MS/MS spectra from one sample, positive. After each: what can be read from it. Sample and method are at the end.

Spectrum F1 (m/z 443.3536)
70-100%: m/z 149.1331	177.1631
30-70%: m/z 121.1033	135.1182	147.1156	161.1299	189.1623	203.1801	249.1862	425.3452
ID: Best ion formula, uncertain: C29H47O3+. A better scan would help confirm this. Elutes at 6.6 min.

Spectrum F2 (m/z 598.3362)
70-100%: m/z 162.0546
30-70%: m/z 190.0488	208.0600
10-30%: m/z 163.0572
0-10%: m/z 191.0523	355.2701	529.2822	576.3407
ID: Ranked ion formulas (unconfirmed): C31H52NO8S+ 0.09. Elutes at 5.6 min.

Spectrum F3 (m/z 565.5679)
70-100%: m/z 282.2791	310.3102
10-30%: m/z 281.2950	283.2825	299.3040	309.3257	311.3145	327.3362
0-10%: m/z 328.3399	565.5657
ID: [M+H]+ of C36H72N2O2; probably N-[2-(hexadecanoylamino)ethyl]octadecanamide, CCCCCCCCCCCCCCCCCC(=O)NCCNC(=O)CCCCCCCCCCCCCCC or a near isomer. Likely class: Fatty Acyls. (p = 0.73). Elutes at 9.6 min.
Peak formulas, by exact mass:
  281.2950 = C18H37N2+
  282.2791 = C18H36NO+
  299.3040 = C18H39N2O+
  309.3257 = C20H41N2+
  310.3102 = C20H40NO+
  327.3362 = C20H43N2O+
  565.5657 = C36H73N2O2+ precursor
Candidates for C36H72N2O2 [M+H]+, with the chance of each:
  N-[2-(hexadecanoylamino)ethyl]octadecanamide, CCCCCCCCCCCCCCCCCC(=O)NCCNC(=O)CCCCCCCCCCCCCCC (0.73)
  none of these (0.27)

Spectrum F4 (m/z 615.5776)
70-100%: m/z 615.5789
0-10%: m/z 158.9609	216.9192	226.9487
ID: Likely inorganic or metal-containing ion. A better scan would help confirm this. (p = 0.78). Elutes at 11.6 min.

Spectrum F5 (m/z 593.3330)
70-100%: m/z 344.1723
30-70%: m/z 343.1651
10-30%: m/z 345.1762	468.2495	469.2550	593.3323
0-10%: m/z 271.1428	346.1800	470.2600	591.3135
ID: C33H45N4O6+; most likely C33H44N4O6 as [M+H]+. No structure assigned. Likely class: Tetrapyrroles and derivatives. (p = 0.74). Elutes at 4.1 min.
Peak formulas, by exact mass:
  344.1723 = C22H22N3O+
  469.2550 = C28H37O6+
  593.3323 = C33H45N4O6+ precursor
Candidates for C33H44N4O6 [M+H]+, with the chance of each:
  CCC1=C(C)C(Cc2[nH]c(C=C3N=C(CC4NC(=O)C(C)C4CC)C(C)=C3CCC(=O)O)c(CCC(=O)O)c2C)NC1=O (in silico) (0.16)
  none of these (0.84)

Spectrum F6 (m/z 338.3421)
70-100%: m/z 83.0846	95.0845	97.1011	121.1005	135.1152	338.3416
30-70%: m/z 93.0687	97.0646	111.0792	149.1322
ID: C22H44NO+; most likely C22H43NO as [M+H]+. No structure assigned. Likely class: Fatty Acyls. (p = 0.94). Elutes at 9.8 min.
Peak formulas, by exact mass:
  83.0846 = C6H11+
  93.0687 = C7H9+
  95.0845 = C7H11+
  97.0646 = C6H9O+
  97.1011 = C7H13+
  111.0792 = C7H11O+
  121.1005 = C9H13+
  135.1152 = C10H15+
  149.1322 = C11H17+
  338.3416 = C22H44NO+ precursor

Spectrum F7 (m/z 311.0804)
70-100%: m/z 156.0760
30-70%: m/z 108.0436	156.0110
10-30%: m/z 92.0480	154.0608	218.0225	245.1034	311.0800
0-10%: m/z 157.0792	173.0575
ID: Likely Sulfadimethoxine, COc1cc(NS(=O)(=O)c2ccc(N)cc2)nc(OC)n1 (C12H14N4O4S, [M+H]+). Likely class: Benzene and substituted derivatives. (p = 0.79). Elutes at 3.9 min.
Peak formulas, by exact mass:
  92.0480 = C6H6N+
  108.0436 = C6H6NO+
  154.0608 = C6H8N3O2+
  156.0110 = C6H6NO2S+
  156.0760 = C6H10N3O2+
  218.0225 = C6H8N3O4S+
  245.1034 = C12H13N4O2+
  311.0800 = C12H15N4O4S+ precursor
Candidates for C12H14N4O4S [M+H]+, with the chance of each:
  Sulfadimethoxine, COc1cc(NS(=O)(=O)c2ccc(N)cc2)nc(OC)n1 (0.79)
  sulphamoprine, COc1cc(OC)nc(NS(=O)(=O)c2ccc(N)cc2)n1 (0.09)
  Sulfadoxine, COc1ncnc(NS(=O)(=O)c2ccc(N)cc2)c1OC (0.05)
  none of these (0.07)

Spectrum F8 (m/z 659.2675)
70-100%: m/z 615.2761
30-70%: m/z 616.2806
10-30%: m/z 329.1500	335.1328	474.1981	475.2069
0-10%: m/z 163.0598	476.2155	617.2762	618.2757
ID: C33H40N4NaO9+; most likely C33H40N4O9 as [M+Na]+. No structure assigned. Another ion of the same compound would help confirm this. (p = 0.87). Elutes at 3.5 min.
Peak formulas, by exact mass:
  615.2761 = C32H40N4NaO7+

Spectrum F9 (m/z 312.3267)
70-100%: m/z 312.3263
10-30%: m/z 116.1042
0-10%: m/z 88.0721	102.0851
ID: Best ion formula, uncertain: C20H42NO+. Elutes at 9.2 min.

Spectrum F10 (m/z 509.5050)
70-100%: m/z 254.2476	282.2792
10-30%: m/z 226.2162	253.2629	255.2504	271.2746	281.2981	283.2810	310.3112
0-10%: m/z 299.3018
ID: [M+H]+ of C32H64N2O2; a weak lead is N-[2-(tetradecanoylamino)ethyl]hexadecanamide, CCCCCCCCCCCCCCCC(=O)NCCNC(=O)CCCCCCCCCCCCC or something close to it. Likely class: Fatty Acyls. (p = 0.50). Elutes at 10.6 min.
Peak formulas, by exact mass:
  226.2162 = C14H28NO+
  253.2629 = C16H33N2+
  254.2476 = C16H32NO+
  271.2746 = C16H35N2O+
  282.2792 = C18H36NO+
  299.3018 = C18H39N2O+
Candidates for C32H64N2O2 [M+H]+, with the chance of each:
  N-[2-(tetradecanoylamino)ethyl]hexadecanamide, CCCCCCCCCCCCCCCC(=O)NCCNC(=O)CCCCCCCCCCCCC (0.50)
  none of these (0.50)

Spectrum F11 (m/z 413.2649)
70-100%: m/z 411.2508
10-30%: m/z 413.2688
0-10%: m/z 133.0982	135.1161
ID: Best ion formula, uncertain: C24H38NaO4+. A better scan would help confirm this. Elutes at 5.8 min.

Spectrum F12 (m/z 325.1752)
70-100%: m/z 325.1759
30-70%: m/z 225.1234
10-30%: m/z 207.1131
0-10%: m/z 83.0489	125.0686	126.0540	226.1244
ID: C16H25N2O5+; most likely C16H24N2O5 as [M+H]+. No structure assigned. A better scan would help confirm this. (p = 0.73). Elutes at 2.8 min.
Peak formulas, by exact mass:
  83.0489 = C5H7O+
  126.0540 = C6H8NO2+
  207.1131 = C11H15N2O2+
  225.1234 = C11H17N2O3+
  325.1759 = C16H25N2O5+ precursor
Candidates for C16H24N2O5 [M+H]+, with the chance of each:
  Z-DAP(BOC)-OL, CC(C)(C)OC(=O)NCC(CO)NC(=O)OCc1ccccc1 (0.09)
  CC(C)(C)OC(=O)NC(CO)CNC(=O)OCc1ccccc1 (0.06)
  none of these (0.85)

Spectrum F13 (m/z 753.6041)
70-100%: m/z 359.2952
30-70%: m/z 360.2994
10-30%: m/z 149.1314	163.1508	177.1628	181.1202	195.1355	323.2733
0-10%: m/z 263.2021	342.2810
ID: Composition C48H81O6+; not identified further. Elutes at 7.0 min.

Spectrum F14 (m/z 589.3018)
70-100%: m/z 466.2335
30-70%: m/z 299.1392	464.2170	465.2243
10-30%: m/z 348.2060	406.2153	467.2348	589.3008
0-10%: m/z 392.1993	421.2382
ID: C33H41N4O6+; most likely C33H40N4O6 as [M+H]+. No structure assigned. (p = 0.85). Elutes at 4.7 min.
Peak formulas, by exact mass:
  348.2060 = C22H26N3O+
  392.1993 = C28H26NO+
  406.2153 = C29H28NO+
  421.2382 = C28H29N4+
  465.2243 = C28H33O6+
  589.3008 = C33H41N4O6+ precursor
Candidates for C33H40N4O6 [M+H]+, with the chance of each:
  CC=C1C(=CC2=NC(=Cc3[nH]c(CC4NC(=O)C(CC)=C4C)c(C)c3CCC(=O)O)C(CCC(=O)O)=C2C)NC(=O)C1C (in silico) (0.13)
  none of these (0.87)

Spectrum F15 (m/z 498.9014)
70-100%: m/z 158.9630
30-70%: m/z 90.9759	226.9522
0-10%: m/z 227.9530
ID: Probably not a sample metabolite as such: salt cluster ion, C7H3O10F6Na6+. (p = 0.96). Elutes at 12.1 min.

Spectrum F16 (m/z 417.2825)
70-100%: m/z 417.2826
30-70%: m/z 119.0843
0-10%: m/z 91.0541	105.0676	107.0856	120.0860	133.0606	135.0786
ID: Best ion formula, uncertain: C20H42NaO7+. Another ion of the same compound would help confirm this. (p = 0.68). Elutes at 5.8 min.
Peak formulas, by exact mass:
  91.0541 = C7H7+
  107.0856 = C8H11+
  119.0843 = C9H11+
  135.0786 = C9H11O+
  417.2826 = C20H42NaO7+ precursor

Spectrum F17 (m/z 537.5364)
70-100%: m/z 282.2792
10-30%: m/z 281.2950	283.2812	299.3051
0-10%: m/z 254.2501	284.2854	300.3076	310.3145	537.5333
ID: [M+H]+ of C34H68N2O2; a weak lead is N-[2-(hexadecanoylamino)ethyl]hexadecanamide, CCCCCCCCCCCCCCCC(=O)NCCNC(=O)CCCCCCCCCCCCCCC or something close to it. (p = 0.68). Elutes at 11.4 min.
Peak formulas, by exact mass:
  281.2950 = C18H37N2+
  282.2792 = C18H36NO+
  299.3051 = C18H39N2O+
  537.5333 = C34H69N2O2+ precursor
Candidates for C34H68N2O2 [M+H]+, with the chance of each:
  N-[2-(hexadecanoylamino)ethyl]hexadecanamide, CCCCCCCCCCCCCCCC(=O)NCCNC(=O)CCCCCCCCCCCCCCC (0.68)
  none of these (0.32)

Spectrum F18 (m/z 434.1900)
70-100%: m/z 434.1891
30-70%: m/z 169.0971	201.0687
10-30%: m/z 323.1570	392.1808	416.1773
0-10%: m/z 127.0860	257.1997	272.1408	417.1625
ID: C17H32N5O4S2+; most likely C17H31N5O4S2 as [M+H]+. No structure assigned. A better scan would help confirm this. (p = 0.79). Elutes at 0.4 min.
Peak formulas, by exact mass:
  127.0860 = C6H11N2O+
  169.0971 = C8H13N2O2+
  272.1408 = C12H22N3O2S+
  416.1773 = C17H30N5O3S2+
  417.1625 = C17H29N4O4S2+
  434.1891 = C17H32N5O4S2+ precursor

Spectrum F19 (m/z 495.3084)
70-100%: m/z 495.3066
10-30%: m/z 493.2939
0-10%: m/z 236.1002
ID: Best ion formula, uncertain: C29H44NaO5+. A better scan would help confirm this. Elutes at 6.4 min.

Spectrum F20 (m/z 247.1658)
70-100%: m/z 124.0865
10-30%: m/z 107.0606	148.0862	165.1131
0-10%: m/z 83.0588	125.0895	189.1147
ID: Best ion formula, uncertain: C12H19N6+. (p = 0.74). Elutes at 12.1 min.
Peak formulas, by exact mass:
  83.0588 = C4H7N2+
  107.0606 = C6H7N2+
  124.0865 = C6H10N3+
  148.0862 = C8H10N3+
  165.1131 = C8H13N4+

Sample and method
Organism or sample type: Mus musculus
Acquired on: maXis
Run details: time: pre-injection day 1; genotype: TH-Cre; extract: 50% methanol; material: fecal pellet; treatment: DREADD stimulation; latitude and longitude as deposited: 34.15 N, 118.14 W; method: C18 UHPLC maXis positive
Project: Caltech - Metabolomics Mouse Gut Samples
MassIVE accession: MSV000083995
